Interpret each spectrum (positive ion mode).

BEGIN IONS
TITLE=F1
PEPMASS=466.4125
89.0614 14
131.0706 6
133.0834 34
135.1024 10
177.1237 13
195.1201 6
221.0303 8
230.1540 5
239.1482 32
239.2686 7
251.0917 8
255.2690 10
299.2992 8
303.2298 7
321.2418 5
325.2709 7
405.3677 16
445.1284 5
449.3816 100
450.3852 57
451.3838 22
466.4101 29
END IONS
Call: Ion formula probably C25H56NO6+. Another ion of the same compound would help confirm this. Retention 462 s.

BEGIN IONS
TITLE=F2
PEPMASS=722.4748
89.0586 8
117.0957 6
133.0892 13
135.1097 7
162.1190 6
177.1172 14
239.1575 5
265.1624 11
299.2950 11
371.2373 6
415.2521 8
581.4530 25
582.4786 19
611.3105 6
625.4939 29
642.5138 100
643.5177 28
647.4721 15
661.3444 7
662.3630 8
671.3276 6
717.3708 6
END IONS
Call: Losses from the precursor: C2H8NO4P to 581.4530. By mass alone: 89.0586 C4H9O2+. Formula: undetermined. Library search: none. Retention 450 s.

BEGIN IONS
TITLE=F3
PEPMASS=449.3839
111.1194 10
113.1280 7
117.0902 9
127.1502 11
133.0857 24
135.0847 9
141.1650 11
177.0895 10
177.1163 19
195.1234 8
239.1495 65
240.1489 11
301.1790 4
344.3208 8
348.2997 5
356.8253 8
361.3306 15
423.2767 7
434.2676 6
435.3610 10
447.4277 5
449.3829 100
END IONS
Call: Ion formula probably C25H53O6+. Confidence 0.57. Retention 437 s.
Peak formulas, by exact mass: 449.3829 C25H53O6+ (precursor); 361.3306 C21H45O4+ (loss of C4H8O2); 239.1495 C10H23O6+; 195.1234 C8H19O5+; 117.0902 C6H13O2+
Ranked candidates for C25H52O6 [M+H]+: CCCCCCCCCCCCCCCOCCOCCOCCOCCOCCO: 0.18; not listed: 0.82

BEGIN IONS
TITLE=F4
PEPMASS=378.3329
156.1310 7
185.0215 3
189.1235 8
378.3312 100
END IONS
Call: Ion formula probably C22H45NNaO2+. Another ion of the same compound would help confirm this. Retention 487 s.

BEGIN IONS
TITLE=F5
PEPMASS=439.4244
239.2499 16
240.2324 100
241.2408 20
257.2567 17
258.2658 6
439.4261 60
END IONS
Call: Likely formula C27H54N2O2 ([M+H]+, ion C27H55N2O2+). Confidence 0.79. Retention 486 s.
Peak formulas, by exact mass: 439.4261 C27H55N2O2+ (precursor); 257.2567 C15H33N2O+; 240.2324 C15H30NO+
Ranked candidates for C27H54N2O2 [M+H]+: N-[3-(dodecanoylamino)propyl]dodecanamide, CCCCCCCCCCCC(=O)NCCCNC(=O)CCCCCCCCCCC: 0.22; N-[2-(dodecanoylamino)propyl]dodecanamide, CCCCCCCCCCCC(=O)NCC(C)NC(=O)CCCCCCCCCCC: 0.08; not listed: 0.70

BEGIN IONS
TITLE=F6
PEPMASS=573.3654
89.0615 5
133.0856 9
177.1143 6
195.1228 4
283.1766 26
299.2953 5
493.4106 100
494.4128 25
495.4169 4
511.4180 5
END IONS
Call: Losses from the precursor: SO3 to 493.4106. Ranked ion formulas (unconfirmed): C27H59O8P2+ (score 0.12, explains 66%). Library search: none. Retention 441 s.

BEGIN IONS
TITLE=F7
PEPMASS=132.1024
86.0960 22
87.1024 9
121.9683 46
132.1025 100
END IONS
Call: Likely formula C6H13NO2 ([M+H]+, ion C6H14NO2+). Retention 458 s.

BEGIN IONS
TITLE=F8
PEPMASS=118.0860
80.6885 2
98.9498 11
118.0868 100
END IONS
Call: Ion formula probably C5H12NO2+. May be an in-source fragment. Retention 558 s.

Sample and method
Organism or sample type: Homo sapiens
Acquired on: maXis
Preparation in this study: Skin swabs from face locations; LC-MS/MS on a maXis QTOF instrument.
Material: Colgate facial cleanser product, diluted 1 to 10
Run type: standard
Title: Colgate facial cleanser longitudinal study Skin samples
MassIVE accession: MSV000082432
